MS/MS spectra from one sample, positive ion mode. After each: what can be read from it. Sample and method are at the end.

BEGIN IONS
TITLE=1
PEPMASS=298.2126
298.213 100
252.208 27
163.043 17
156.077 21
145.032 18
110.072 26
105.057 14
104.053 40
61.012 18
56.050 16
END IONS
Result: Ion formula C15H28N3O3+; adduct and structure open. Class: Carboxylic acids and derivatives. (p = 0.95). RT = 540 s.
Assigned peaks: 56.050 C3H6N+ | 110.072 C5H8N3+ | 156.077 C6H10N3O2+ | 252.208 C14H26N3O+ (loss of CH2O2) | 298.213 precursor

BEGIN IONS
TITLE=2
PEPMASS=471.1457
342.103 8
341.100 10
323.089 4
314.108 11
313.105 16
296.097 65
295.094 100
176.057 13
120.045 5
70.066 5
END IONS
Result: Ion C20H20N7O7+, likely [M+H]+ of C20H19N7O7; structure open. Class: Carboxylic acids and derivatives. What was isolated is the M+1 isotope of that ion. (p = 0.87). RT = 537 s

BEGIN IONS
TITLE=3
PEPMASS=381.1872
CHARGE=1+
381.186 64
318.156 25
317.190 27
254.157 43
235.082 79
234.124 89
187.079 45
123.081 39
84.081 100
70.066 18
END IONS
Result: Ion formula probably C18H26N3O6+. What was isolated is the M+1 isotope of that ion. (p = 0.57). RT = 545 s

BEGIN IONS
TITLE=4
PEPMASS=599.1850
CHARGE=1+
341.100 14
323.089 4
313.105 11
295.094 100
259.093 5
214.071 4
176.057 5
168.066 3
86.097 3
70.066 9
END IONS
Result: Ion formula probably C25H27N8O10+. Class: Carboxylic acids and derivatives. (p = 0.62). RT = 535 s.
Assigned peaks: 70.066 C4H8N+ | 214.071 C9H12NO5+ | 259.093 C10H15N2O6+

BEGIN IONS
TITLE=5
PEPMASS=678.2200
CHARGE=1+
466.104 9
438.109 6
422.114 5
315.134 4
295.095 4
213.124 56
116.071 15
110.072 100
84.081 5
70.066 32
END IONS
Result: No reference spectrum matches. Formula: undetermined. Fragments with one fitting formula: 116.071 C5H10NO2+, 70.066 C4H8N+. Possible markers: 70.066 (proline immonium). RT = 536 s

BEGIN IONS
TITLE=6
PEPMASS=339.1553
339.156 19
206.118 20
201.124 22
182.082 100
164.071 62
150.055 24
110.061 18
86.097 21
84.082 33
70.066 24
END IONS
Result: Ion formula probably C16H23N2O6+. This ion alone may not settle the call. (p = 0.66). RT = 541 s.
Assigned peaks: 70.066 C4H8N+ | 84.082 C5H10N+ | 86.097 C5H12N+ | 110.061 C6H8NO+ | 150.055 C8H8NO2+ | 164.071 C9H10NO2+ | 182.082 C9H12NO3+ | 201.124 C9H17N2O3+ | 206.118 C12H16NO2+ | 339.156 precursor

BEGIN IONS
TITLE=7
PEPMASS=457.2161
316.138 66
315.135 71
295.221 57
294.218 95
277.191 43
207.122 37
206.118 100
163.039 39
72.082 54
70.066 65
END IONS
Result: Ion C24H30N3O6+, likely [M+H]+ of C24H29N3O6; structure open. Class: Carboxylic acids and derivatives. What was isolated is the M+1 isotope of that ion. (p = 0.81). RT = 545 s

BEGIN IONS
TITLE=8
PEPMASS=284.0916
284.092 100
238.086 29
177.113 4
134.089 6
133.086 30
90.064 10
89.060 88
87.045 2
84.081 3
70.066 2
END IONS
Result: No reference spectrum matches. Tentative formulas, best first: C16H14NO4+ 0.76. Top candidate: [M+H]+ of C16H13NO4. Mass differences fit CH2O2 to 238.086. Fragments with one fitting formula: 89.060 C4H9O2+. Possible markers: 89.060 (polyethylene glycol unit). RT = 549 s

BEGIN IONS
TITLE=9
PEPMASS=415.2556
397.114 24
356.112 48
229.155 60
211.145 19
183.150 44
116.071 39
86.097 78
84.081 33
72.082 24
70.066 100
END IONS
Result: Ion C19H35N4O6+, likely [M+H]+ of C19H34N4O6; structure open. (p = 0.77). RT = 536 s.
Possible structures for C19H34N4O6 [M+H]+ (probability): CCC(C)C(NC(=O)C1CCCN1C(=O)C(NC(=O)C(N)CO)C(C)C)C(=O)O, p=21% | none of these, p=79%
Assigned peaks: 70.066 C4H8N+ | 72.082 C4H10N+ | 84.081 C5H10N+ | 86.097 C5H12N+ | 116.071 C5H10NO2+ | 183.150 C10H19N2O+ | 211.145 C11H19N2O2+ | 229.155 C11H21N2O3+

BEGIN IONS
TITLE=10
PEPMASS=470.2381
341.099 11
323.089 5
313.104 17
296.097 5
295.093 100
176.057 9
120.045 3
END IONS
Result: Ion formula probably C22H33N5NaO5+. This ion alone may not settle the call. (p = 0.82). RT = 538 s.
Assigned peaks: 341.099 C15H16N3NaO5+•

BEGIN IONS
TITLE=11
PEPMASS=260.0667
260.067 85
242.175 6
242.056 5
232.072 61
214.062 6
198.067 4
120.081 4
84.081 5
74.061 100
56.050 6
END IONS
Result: Ion C12H10N3O4+, likely [M+H]+ of C12H9N3O4; structure open. RT = 533 s

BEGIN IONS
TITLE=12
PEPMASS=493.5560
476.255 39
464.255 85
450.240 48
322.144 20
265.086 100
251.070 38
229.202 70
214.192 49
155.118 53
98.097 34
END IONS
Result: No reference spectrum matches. Formula: undetermined. Fragments with one fitting formula: 98.097 C6H12N+. RT = 545 s

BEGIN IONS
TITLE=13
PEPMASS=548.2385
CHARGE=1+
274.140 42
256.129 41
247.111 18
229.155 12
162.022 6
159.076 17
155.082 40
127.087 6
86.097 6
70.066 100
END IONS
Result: Ion formula probably C22H38N5O9S+. (p = 0.77). RT = 549 s.
Assigned peaks: 70.066 C4H8N+ | 86.097 C5H12N+ | 127.087 C6H11N2O+ | 155.082 C7H11N2O2+ | 159.076 C6H11N2O3+

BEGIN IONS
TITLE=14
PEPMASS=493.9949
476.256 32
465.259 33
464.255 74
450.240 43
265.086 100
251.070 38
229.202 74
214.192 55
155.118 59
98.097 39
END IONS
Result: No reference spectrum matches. Formula: undetermined. Fragments with one fitting formula: 98.097 C6H12N+. RT = 546 s

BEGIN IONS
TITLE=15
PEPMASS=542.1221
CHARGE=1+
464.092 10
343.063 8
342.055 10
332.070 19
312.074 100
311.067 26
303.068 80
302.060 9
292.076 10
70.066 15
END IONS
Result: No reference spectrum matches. Formula: undetermined. Fragments with one fitting formula: 70.066 C4H8N+. RT = 546 s

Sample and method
Sample origin: Mus musculus
Acquired on: Q-Exactive
Study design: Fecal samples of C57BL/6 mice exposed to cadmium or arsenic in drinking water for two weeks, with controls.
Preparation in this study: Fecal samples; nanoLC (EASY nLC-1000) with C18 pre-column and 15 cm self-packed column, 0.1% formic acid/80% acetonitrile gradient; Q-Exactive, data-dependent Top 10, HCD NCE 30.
Material: feces
Medium: drinking water
Time: 2 weeks exposure
Strain: C57BL/6
Method: nanoLC Q-Exactive positive DDA
Study: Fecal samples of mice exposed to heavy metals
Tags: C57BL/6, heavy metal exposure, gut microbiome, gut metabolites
